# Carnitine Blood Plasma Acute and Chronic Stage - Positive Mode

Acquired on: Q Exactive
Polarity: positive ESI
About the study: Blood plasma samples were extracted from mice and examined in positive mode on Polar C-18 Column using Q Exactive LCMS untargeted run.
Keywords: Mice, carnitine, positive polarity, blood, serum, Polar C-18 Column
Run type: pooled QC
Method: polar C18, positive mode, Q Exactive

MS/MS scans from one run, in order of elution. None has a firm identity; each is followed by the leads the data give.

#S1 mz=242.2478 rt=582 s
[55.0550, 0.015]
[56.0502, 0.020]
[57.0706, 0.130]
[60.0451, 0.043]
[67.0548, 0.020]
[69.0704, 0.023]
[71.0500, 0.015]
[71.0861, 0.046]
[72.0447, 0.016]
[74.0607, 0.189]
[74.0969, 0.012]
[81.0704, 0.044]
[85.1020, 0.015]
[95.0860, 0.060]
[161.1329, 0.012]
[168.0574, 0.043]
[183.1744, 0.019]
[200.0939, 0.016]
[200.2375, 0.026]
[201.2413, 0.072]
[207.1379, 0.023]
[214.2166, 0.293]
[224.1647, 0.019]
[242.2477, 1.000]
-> Likely formula C15H31NO ([M+H]+, ion C15H32NO+). Confidence 0.87.
Peaks:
- 55.0550 C4H7+
- 56.0502 C3H6N+
- 57.0706 C4H9+
- 60.0451 C2H6NO+
- 67.0548 C5H7+
- 69.0704 C5H9+
- 71.0500 C4H7O+
- 71.0861 C5H11+
- 72.0447 C3H6NO+
- 74.0607 C3H8NO+
- 74.0969 C4H12N+
- 81.0704 C6H9+
- 85.1020 C6H13+
- 95.0860 C7H11+
- 183.1744 C12H23O+ loss of C3H9N
- 200.2375 C13H30N+ loss of C2H2O
- 214.2166 C13H28NO+ loss of C2H4
- 242.2477 C15H32NO+ precursor

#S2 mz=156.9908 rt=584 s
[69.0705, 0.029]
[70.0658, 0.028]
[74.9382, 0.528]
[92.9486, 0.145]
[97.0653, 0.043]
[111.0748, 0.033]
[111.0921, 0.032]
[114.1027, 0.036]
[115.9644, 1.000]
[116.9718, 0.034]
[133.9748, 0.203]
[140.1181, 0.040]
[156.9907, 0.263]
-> Likely inorganic or metal-containing ion. Confidence 0.80.

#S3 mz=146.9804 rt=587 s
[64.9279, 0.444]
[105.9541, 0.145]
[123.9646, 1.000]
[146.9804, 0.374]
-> Likely inorganic or metal-containing ion. Confidence 0.80.

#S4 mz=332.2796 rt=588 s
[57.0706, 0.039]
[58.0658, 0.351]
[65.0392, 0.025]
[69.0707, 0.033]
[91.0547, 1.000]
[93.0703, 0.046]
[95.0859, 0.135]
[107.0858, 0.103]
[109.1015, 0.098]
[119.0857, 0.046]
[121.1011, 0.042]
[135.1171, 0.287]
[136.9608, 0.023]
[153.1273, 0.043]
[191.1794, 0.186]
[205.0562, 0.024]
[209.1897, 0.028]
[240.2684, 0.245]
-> Best ion formula, uncertain: C18H38NO4+. The call may need more than this one scan. Confidence 0.52.
Peaks:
- 91.0547 C7H7+
- 93.0703 C7H9+
- 95.0859 C7H11+
- 107.0858 C8H11+
- 109.1015 C8H13+
- 119.0857 C9H11+
- 121.1011 C9H13+
- 135.1171 C10H15+
- 153.1273 C10H17O+
- 240.2684 C16H34N+ loss of C2H4O4

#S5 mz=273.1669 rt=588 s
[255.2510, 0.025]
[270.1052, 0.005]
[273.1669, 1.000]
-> Best ion formula, uncertain: C12H26NaO5+. Another ion of the same compound would help confirm this.

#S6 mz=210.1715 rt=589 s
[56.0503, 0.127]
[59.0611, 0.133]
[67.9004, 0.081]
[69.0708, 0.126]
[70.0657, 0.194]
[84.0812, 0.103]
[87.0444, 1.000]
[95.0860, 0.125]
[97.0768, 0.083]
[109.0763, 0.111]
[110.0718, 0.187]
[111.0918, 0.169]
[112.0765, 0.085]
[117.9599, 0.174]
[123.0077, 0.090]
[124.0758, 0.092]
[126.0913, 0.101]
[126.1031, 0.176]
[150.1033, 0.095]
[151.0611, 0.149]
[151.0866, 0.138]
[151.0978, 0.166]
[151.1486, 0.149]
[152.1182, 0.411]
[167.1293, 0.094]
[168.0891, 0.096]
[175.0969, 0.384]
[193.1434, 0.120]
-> Neutral losses: C3H9N to 151.0978. Fragments with one fitting formula: 167.1293 C8H15N4+, 152.1182 C8H14N3+, 151.1486 C11H19+, 126.1031 C6H12N3+, 111.0918 C6H11N2+, 109.0763 C6H9N2+, 97.0768 C5H9N2+, 59.0611 C2H7N2+. No formula scored well. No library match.

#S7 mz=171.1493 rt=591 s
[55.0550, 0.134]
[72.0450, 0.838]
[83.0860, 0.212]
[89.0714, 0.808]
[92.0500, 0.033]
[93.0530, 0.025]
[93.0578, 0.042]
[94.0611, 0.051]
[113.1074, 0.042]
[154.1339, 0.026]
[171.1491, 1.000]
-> Likely formula C9H18N2O ([M+H]+, ion C9H19N2O+). Confidence 0.89.
Structure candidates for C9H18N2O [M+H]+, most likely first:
- 3-Cyclohexyl-1,1-dimethylurea, CN(C)C(=O)NC1CCCCC1 0.28
- something else 0.72
Peaks:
- 55.0550 C4H7+
- 72.0450 C3H6NO+ loss of C6H13N
- 83.0860 C6H11+ loss of C3H8N2O
- 89.0714 C3H9N2O+ loss of C6H10
- 113.1074 C6H13N2+ loss of C3H6O
- 171.1491 C9H19N2O+ precursor

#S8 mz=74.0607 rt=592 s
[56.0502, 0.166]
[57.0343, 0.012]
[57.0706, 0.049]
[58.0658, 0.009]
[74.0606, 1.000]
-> Best ion formula, uncertain: C3H8NO+. Confidence 0.89.
Structure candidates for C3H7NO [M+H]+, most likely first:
- 2-aminoprop-2-en-1-ol, C=C(N)CO 0.15
- N-Methylacetamide, CNC(C)=O 0.11
- Propanamide, CCC(N)=O 0.09
- 3-aminoprop-2-en-1-ol, NC=CCO 0.08
- Aminoacetone, CC(=O)CN 0.07
- something else 0.50
Peaks:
- 56.0502 C3H6N+ loss of H2O
- 57.0343 C3H5O+ loss of NH3
- 74.0606 C3H8NO+ precursor

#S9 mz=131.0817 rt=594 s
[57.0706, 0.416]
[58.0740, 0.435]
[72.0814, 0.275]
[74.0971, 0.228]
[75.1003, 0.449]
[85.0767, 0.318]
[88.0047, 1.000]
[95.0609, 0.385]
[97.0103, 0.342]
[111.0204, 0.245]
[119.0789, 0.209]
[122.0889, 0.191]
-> Likely formula C5H10N2O2 ([M+H]+, ion C5H11N2O2+).

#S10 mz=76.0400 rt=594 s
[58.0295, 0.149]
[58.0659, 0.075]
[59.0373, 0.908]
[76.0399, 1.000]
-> Best ion formula, uncertain: C2H6NO2+. Confidence 0.67.
Structure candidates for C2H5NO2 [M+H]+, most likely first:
- N,N-dihydroxyethenamine, C=CN(O)O 0.11
- Glycine, NCC(=O)O 0.08
- Nitroethane, CC[N+](=O)[O-] 0.06
- 2-hydroxyacetamide, NC(=O)CO 0.05
- Acetohydroxamic acid, CC(=O)NO 0.04
- something else 0.66
Peaks:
- 58.0295 C2H4NO+ loss of H2O
- 76.0399 C2H6NO2+ precursor

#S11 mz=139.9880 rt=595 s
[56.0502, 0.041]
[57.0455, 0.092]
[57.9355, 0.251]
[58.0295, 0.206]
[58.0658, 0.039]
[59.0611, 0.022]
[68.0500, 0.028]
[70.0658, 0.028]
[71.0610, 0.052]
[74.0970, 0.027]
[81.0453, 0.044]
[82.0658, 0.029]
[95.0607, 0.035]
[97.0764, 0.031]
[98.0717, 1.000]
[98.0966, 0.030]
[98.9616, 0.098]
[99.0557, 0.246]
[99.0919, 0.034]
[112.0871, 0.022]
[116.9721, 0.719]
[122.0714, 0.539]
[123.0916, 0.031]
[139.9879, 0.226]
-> No formula scored well. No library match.

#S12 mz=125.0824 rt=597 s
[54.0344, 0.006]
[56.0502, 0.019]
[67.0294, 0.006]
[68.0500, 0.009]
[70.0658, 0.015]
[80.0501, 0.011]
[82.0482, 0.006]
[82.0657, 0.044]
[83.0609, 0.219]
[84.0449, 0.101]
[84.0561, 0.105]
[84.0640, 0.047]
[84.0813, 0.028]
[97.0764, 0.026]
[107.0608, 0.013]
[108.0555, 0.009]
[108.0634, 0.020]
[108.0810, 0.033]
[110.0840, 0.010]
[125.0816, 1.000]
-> Fragments with one fitting formula: 108.0810 C7H10N+, 97.0764 C5H9N2+, 84.0813 C5H10N+, 84.0449 C4H6NO+, 83.0609 C4H7N2+, 82.0657 C5H8N+, 80.0501 C5H6N+, 70.0658 C4H8N+, 56.0502 C3H6N+. Often a marker: 84.0449 (glutamate or glutamine fragment); isomers are possible. No formula scored well. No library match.

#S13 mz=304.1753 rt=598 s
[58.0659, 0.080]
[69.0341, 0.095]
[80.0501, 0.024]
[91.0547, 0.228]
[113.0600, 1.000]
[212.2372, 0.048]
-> [M+NH4]+ of C14H22O6, probably C=C(C)C(=O)OCCOCCOCCOC(=O)C(=C)C. Confidence 0.75.
Structure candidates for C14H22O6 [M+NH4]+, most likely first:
- C=C(C)C(=O)OCCOCCOCCOC(=O)C(=C)C 0.75
- something else 0.25
Peaks:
- 69.0341 C4H5O+ (*C(=O)C(=C)C)
- 91.0547 C7H7+
- 113.0600 C6H9O2+ (*CCOC(=O)C(=C)C)

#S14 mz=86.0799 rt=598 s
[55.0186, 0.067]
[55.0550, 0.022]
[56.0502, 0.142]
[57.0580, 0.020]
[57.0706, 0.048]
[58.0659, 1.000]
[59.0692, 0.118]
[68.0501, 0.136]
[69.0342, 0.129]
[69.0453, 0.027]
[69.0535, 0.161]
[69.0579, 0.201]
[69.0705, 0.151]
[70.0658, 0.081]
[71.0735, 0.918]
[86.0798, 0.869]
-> Neutral losses: NH3 to 69.0535. No formula scored well. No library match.

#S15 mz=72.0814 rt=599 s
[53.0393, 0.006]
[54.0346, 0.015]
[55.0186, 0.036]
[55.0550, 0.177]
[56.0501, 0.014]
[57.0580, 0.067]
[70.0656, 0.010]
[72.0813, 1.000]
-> Likely formula C4H9N ([M+H]+, ion C4H10N+). Confidence 0.90.
Structure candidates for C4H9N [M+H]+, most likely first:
- Pyrrolidine, C1CCNC1 0.43
- 3-Buten-1-amine, C=CCCN 0.08
- cyclopropyl(methanidyl)azanium, [CH2-][NH2+]C1CC1 0.03
- something else 0.46
Peaks:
- 55.0550 C4H7+ loss of NH3
- 56.0501 C3H6N+ loss of CH4
- 72.0813 C4H10N+ precursor

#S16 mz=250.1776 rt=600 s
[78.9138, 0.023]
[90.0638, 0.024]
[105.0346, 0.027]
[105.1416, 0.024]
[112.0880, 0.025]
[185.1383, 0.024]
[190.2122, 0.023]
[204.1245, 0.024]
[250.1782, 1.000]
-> Best ion formula, uncertain: C11H20N7+. A better scan would help confirm this.
